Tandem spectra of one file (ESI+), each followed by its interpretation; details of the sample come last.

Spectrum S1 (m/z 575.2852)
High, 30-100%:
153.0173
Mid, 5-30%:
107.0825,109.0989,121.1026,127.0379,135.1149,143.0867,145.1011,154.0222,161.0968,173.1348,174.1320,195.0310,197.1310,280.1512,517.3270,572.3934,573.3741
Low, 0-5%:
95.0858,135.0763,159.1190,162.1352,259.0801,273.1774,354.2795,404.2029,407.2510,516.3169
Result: Tentative composition C31H43O10+. tR 425 s.
Annotated peaks: 95.0858 C7H11+; 127.0379 C6H7O3+; 145.1011 C11H13+; 153.0173 C7H5O4+; 161.0968 C11H13O+

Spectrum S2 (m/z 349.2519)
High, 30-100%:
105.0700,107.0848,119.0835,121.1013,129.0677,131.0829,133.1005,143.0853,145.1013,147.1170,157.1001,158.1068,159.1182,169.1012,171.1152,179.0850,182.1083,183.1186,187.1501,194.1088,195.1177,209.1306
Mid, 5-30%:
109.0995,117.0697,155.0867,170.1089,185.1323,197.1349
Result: Tentative composition C25H33O+. tR 404 s.
Annotated peaks: 105.0700 C8H9+; 107.0848 C8H11+; 117.0697 C9H9+; 121.1013 C9H13+; 133.1005 C10H13+; 143.0853 C11H11+; 145.1013 C11H13+; 147.1170 C11H15+; 157.1001 C12H13+; 169.1012 C13H13+; 170.1089 C13H14+•; 179.0850 C14H11+; 182.1083 C14H14+•; 185.1323 C14H17+; 194.1088 C15H14+•

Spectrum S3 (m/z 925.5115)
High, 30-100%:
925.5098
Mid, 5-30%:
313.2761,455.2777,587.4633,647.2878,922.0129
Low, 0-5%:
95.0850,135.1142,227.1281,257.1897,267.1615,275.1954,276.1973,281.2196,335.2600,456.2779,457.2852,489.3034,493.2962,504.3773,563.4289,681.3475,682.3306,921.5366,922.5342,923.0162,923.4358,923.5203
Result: By mass alone: 95.0850 C7H11+. tR 396 s.

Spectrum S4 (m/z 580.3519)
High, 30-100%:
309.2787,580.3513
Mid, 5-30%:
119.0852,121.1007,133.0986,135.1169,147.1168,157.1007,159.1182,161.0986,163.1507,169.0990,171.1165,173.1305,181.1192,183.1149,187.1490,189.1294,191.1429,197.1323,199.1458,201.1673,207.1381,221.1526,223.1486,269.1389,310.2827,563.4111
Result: By mass alone: 171.1165 C13H15+, 157.1007 C12H13+, 147.1168 C11H15+, 135.1169 C10H15+, 121.1007 C9H13+, 119.0852 C9H11+. tR 450 s.

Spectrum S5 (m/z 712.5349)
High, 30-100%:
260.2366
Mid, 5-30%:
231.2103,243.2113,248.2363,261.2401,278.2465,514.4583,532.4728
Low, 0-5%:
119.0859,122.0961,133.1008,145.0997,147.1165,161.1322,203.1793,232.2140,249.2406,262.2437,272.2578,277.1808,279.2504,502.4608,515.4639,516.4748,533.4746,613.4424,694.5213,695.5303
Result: A weak lead: HexCer 34:3;O3, C40H73NO9, [M+H]+. tR 495 s.
Annotated peaks: 231.2103 C17H27+; 243.2113 C18H27+; 248.2363 C17H30N+; 260.2366 C18H30N+; 278.2465 C18H32NO+; 532.4728 C34H62NO3+

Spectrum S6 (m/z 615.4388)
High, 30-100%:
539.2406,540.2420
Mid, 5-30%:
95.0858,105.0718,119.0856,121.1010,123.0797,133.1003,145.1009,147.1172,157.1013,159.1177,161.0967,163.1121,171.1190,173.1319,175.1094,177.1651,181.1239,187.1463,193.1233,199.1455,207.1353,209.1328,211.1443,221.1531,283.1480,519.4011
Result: Composition C41H59O4+; not identified further. This scan alone may not settle the call. tR 452 s.

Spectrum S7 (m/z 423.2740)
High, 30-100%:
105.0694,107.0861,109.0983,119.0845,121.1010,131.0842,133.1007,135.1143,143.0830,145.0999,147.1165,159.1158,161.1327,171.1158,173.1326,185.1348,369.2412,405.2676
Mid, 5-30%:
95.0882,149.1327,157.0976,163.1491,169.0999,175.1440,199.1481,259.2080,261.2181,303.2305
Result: Composition C24H39O6+; not identified further. tR 431 s.

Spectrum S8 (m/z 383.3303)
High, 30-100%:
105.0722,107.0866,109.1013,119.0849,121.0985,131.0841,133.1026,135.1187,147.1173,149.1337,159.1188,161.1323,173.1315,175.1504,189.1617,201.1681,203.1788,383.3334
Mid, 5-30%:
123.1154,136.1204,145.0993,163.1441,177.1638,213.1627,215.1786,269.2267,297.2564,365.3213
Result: Composition C27H43O+; not identified further. tR 509 s.

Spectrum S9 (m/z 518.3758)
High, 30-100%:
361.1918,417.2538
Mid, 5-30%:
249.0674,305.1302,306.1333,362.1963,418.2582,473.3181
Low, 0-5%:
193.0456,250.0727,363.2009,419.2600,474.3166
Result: Losses from the precursor: C2H7N to 473.3181. Ranked ion formulas (unconfirmed): C31H53NO3P+, score 0.12. tR 506 s.

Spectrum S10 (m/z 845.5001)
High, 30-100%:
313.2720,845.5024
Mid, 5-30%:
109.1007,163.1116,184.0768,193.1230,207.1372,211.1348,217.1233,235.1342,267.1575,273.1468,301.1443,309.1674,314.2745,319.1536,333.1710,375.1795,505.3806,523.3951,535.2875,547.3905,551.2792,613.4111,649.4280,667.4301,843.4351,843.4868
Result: By mass alone: 163.1116 C11H15O+, 109.1007 C8H13+. tR 392 s.

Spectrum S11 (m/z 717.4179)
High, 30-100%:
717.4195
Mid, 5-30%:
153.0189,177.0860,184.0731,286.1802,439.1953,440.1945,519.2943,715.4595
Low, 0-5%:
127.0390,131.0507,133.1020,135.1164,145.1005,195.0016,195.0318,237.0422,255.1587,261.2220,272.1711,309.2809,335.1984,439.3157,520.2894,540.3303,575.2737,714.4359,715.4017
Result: By mass alone: 145.1005 C11H13+, 135.1164 C10H15+, 127.0390 C6H7O3+. tR 423 s.

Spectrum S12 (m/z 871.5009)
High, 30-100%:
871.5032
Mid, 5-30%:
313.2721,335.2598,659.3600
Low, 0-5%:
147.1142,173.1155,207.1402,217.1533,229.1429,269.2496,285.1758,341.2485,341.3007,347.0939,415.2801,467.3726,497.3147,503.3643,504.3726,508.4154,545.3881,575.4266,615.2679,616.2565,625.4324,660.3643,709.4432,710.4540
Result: No confident match or formula. tR 430 s.

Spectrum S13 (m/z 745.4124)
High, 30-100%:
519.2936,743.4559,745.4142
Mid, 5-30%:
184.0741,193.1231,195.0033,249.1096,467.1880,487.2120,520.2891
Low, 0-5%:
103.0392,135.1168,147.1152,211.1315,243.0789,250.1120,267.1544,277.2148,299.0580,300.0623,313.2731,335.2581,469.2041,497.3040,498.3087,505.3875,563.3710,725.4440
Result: By mass alone: 135.1168 C10H15+, 103.0392 C4H7O3+. tR 404 s.

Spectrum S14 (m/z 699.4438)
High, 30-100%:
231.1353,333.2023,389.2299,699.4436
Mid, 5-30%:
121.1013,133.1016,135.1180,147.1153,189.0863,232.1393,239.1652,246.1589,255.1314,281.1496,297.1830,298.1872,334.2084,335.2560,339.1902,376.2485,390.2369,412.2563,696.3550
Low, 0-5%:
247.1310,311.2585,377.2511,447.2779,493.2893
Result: By mass alone: 133.1016 C10H13+, 121.1013 C9H13+. tR 412 s.

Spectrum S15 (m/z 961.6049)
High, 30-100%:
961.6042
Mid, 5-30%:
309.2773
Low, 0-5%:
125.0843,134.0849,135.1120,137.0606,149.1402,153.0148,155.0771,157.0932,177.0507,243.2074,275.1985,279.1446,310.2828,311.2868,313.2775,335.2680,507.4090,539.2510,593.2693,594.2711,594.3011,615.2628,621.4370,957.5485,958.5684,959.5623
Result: By mass alone: 149.1402 C5H17N4O+, 135.1120 C5H15N2O2+. tR 453 s.

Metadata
Source: Acer (maple)
Instrument: maXis
Method: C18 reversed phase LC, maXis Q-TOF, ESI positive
Extract: dichloromethane-methanol (2:1)
Material: maple leaves
Title: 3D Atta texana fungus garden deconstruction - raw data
Tags: Atta texana, Fungus-growing Atta texana
Accession: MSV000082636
